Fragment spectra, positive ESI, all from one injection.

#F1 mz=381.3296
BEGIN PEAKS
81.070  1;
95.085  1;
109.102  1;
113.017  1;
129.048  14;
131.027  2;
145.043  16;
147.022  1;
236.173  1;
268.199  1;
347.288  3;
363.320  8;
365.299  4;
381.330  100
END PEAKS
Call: By mass alone: 95.085 C7H11+, 81.070 C6H9+. Elutes at 10.5 min.

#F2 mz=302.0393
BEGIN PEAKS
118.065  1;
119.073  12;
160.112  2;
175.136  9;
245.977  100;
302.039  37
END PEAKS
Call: No annotation. Elutes at 10.5 min.

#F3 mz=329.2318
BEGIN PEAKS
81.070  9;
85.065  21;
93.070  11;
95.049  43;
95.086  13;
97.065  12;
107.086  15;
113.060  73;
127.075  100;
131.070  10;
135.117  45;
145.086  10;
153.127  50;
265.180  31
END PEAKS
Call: By mass alone: 153.127 C10H17O+, 145.086 C7H13O3+, 135.117 C10H15+, 131.070 C6H11O3+, 127.075 C7H11O2+, 113.060 C6H9O2+, 107.086 C8H11+, 97.065 C6H9O+, 95.086 C7H11+, 95.049 C6H7O+, 93.070 C7H9+, 85.065 C5H9O+, 81.070 C6H9+. Elutes at 10.6 min.

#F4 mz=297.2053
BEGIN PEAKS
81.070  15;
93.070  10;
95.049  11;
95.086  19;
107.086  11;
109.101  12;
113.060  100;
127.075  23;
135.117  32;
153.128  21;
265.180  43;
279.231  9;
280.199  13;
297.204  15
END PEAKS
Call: By mass alone: 153.128 C10H17O+, 135.117 C10H15+, 127.075 C7H11O2+, 113.060 C6H9O2+, 109.101 C8H13+, 107.086 C8H11+, 95.086 C7H11+, 95.049 C6H7O+, 93.070 C7H9+, 81.070 C6H9+. Elutes at 10.6 min.

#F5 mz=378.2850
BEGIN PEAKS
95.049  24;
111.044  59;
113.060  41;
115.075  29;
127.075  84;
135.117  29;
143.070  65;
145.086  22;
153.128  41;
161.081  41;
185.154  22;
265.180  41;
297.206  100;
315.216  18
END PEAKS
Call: By mass alone: 161.081 C7H13O4+, 153.128 C10H17O+, 145.086 C7H13O3+, 143.070 C7H11O3+, 135.117 C10H15+, 127.075 C7H11O2+, 115.075 C6H11O2+, 113.060 C6H9O2+, 111.044 C6H7O2+, 95.049 C6H7O+. Elutes at 10.6 min.

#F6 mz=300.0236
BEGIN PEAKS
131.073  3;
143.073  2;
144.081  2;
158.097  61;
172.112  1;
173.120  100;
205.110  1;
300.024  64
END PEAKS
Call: Unassigned. Elutes at 10.6 min.

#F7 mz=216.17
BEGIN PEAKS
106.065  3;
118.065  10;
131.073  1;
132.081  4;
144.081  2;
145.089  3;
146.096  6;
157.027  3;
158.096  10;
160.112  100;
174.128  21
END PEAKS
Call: Not annotated. Elutes at 10.6 min.

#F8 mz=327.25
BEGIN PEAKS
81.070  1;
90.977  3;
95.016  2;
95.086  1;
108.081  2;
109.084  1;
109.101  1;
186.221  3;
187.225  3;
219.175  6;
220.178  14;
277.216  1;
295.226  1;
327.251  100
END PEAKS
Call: By mass alone: 109.101 C8H13+, 108.081 C7H10N+, 95.086 C7H11+, 81.070 C6H9+. Elutes at 10.7 min.

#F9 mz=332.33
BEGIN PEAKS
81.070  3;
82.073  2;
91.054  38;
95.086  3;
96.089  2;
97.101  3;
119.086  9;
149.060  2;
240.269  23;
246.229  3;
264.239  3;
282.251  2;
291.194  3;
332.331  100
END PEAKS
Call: By mass alone: 119.086 C9H11+, 97.101 C7H13+, 95.086 C7H11+, 91.054 C7H7+, 81.070 C6H9+. Elutes at 10.7 min.

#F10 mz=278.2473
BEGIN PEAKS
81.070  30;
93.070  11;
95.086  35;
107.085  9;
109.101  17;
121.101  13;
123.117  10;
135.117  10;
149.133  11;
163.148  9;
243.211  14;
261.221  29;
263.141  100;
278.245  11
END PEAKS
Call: By mass alone: 163.148 C12H19+, 149.133 C11H17+, 135.117 C10H15+, 123.117 C9H15+, 121.101 C9H13+, 109.101 C8H13+, 107.085 C8H11+, 95.086 C7H11+, 93.070 C7H9+, 81.070 C6H9+. Elutes at 10.7 min.

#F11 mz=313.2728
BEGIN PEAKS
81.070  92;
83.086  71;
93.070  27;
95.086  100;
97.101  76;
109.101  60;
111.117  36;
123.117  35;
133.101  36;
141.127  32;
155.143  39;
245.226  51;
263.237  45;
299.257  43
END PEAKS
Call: By mass alone: 155.143 C10H19O+, 141.127 C9H17O+, 123.117 C9H15+, 111.117 C8H15+, 109.101 C8H13+, 97.101 C7H13+, 95.086 C7H11+, 93.070 C7H9+, 83.086 C6H11+, 81.070 C6H9+. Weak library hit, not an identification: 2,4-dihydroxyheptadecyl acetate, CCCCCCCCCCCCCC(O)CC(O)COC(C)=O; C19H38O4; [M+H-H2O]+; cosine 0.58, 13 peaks. Elutes at 10.7 min.

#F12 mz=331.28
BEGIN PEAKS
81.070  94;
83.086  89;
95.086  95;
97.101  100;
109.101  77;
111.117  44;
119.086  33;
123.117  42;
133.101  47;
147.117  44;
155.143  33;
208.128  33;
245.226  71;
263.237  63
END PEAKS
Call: By mass alone: 123.117 C9H15+, 119.086 C9H11+, 111.117 C8H15+, 109.101 C8H13+, 97.101 C7H13+, 95.086 C7H11+, 83.086 C6H11+, 81.070 C6H9+. Elutes at 10.7 min.

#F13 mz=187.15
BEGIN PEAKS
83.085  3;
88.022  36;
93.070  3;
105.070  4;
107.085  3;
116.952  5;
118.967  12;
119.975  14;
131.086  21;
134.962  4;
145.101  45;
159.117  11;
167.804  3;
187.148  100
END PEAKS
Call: By mass alone: 159.117 C12H15+, 145.101 C11H13+, 131.086 C10H11+, 105.070 C8H9+, 93.070 C7H9+, 83.085 C6H11+. Elutes at 10.8 min.

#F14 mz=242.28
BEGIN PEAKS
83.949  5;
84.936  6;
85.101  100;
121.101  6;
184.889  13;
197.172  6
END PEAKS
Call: Unassigned. Elutes at 10.8 min.

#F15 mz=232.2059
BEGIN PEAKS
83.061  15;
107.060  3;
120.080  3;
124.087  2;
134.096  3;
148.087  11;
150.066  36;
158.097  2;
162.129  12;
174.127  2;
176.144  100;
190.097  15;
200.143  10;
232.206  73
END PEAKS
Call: Unassigned. Elutes at 10.8 min.

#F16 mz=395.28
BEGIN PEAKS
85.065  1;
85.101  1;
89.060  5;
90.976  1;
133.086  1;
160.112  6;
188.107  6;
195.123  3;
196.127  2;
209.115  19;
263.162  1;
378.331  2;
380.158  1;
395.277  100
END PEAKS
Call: By mass alone: 160.112 C11H14N+, 133.086 C6H13O3+, 89.060 C4H9O2+, 85.101 C6H13+, 85.065 C5H9O+. Elutes at 10.8 min.

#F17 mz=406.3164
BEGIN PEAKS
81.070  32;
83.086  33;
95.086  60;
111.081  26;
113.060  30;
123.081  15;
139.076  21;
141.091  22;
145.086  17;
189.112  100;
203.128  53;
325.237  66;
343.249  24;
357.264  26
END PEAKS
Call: By mass alone: 145.086 C7H13O3+, 141.091 C8H13O2+, 123.081 C8H11O+, 113.060 C6H9O2+, 111.081 C7H11O+, 95.086 C7H11+, 83.086 C6H11+, 81.070 C6H9+. Elutes at 10.9 min.

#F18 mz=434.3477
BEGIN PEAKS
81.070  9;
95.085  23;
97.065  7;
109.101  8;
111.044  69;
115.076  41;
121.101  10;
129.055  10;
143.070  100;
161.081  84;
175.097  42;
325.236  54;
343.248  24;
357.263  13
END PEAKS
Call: By mass alone: 161.081 C7H13O4+, 143.070 C7H11O3+, 129.055 C6H9O3+, 121.101 C9H13+, 115.076 C6H11O2+, 111.044 C6H7O2+, 109.101 C8H13+, 97.065 C6H9O+, 95.085 C7H11+, 81.070 C6H9+. Elutes at 11.0 min.

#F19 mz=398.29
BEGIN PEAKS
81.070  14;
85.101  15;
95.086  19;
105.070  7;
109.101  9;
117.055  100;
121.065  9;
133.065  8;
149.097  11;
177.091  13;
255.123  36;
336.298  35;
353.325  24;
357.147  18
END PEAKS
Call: By mass alone: 149.097 C10H13O+, 121.065 C8H9O+, 117.055 C5H9O3+, 109.101 C8H13+, 105.070 C8H9+, 95.086 C7H11+, 85.101 C6H13+, 81.070 C6H9+. Elutes at 11.0 min.

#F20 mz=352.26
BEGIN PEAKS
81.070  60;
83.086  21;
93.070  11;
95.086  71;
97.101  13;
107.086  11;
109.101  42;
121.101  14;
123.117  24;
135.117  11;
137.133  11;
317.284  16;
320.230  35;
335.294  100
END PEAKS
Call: By mass alone: 137.133 C10H17+, 135.117 C10H15+, 123.117 C9H15+, 121.101 C9H13+, 109.101 C8H13+, 107.086 C8H11+, 97.101 C7H13+, 95.086 C7H11+, 93.070 C7H9+, 83.086 C6H11+, 81.070 C6H9+. Elutes at 11.0 min.

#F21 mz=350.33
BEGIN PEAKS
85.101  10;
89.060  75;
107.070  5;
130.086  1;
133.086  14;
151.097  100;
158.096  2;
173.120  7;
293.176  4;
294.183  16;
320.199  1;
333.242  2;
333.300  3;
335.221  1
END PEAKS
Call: By mass alone: 133.086 C6H13O3+, 89.060 C4H9O2+, 85.101 C6H13+. Elutes at 11.0 min.

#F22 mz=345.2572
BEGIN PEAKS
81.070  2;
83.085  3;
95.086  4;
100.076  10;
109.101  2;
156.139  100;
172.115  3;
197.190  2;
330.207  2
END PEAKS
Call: By mass alone: 156.139 C9H18NO+, 100.076 C5H10NO+. Elutes at 11.1 min.

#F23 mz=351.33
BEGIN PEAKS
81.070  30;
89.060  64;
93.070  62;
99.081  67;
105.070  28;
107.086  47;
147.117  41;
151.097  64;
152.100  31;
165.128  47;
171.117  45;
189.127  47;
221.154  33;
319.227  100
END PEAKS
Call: By mass alone: 151.097 C6H15O4+, 147.117 C11H15+, 107.086 C8H11+, 105.070 C8H9+, 99.081 C6H11O+, 93.070 C7H9+, 89.060 C4H9O2+, 81.070 C6H9+. Elutes at 11.1 min.

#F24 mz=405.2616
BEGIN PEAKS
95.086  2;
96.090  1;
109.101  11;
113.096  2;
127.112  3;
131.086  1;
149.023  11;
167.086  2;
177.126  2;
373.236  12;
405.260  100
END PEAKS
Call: By mass alone: 131.086 C10H11+, 127.112 C8H15O+, 113.096 C7H13O+, 109.101 C8H13+, 95.086 C7H11+. Elutes at 11.1 min.

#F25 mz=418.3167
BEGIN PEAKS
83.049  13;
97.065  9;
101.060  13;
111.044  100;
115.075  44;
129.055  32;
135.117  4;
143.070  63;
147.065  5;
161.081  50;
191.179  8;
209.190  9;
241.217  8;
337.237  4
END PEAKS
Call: By mass alone: 161.081 C7H13O4+, 143.070 C7H11O3+, 129.055 C6H9O3+, 115.075 C6H11O2+, 111.044 C6H7O2+, 101.060 C5H9O2+, 97.065 C6H9O+, 83.049 C5H7O+. Elutes at 11.1 min.

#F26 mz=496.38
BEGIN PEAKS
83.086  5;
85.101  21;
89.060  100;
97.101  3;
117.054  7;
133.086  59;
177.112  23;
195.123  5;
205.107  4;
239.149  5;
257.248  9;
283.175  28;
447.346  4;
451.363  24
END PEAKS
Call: By mass alone: 133.086 C6H13O3+, 117.054 C5H9O3+, 89.060 C4H9O2+, 85.101 C6H13+, 83.086 C6H11+. Elutes at 11.1 min.

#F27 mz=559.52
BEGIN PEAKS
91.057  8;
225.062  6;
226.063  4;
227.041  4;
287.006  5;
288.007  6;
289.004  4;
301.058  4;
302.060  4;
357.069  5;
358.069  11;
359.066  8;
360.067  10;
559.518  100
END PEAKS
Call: No annotation. Elutes at 11.2 min.

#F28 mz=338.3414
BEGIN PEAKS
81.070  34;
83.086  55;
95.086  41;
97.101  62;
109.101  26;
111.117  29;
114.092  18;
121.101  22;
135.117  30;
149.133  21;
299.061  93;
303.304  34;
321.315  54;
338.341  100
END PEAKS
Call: By mass alone: 135.117 C10H15+, 121.101 C9H13+, 114.092 C6H12NO+, 111.117 C8H15+, 109.101 C8H13+, 97.101 C7H13+, 95.086 C7H11+, 83.086 C6H11+, 81.070 C6H9+. Elutes at 11.2 min.

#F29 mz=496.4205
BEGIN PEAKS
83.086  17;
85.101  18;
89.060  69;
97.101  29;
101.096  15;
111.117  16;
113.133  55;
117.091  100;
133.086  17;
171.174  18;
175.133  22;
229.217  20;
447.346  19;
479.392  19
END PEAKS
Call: By mass alone: 171.174 C11H23O+, 133.086 C6H13O3+, 117.091 C6H13O2+, 113.133 C8H17+, 111.117 C8H15+, 101.096 C6H13O+, 97.101 C7H13+, 89.060 C4H9O2+, 85.101 C6H13+, 83.086 C6H11+. Elutes at 11.2 min.

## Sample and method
Source given for the study: environmental samples
Mass spectrometer: Q Exactive
Setting: coral reef
Material: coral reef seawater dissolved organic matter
Extract: PPL solid phase extraction
Study: Coral Reef DOM - HRAMP
Tags: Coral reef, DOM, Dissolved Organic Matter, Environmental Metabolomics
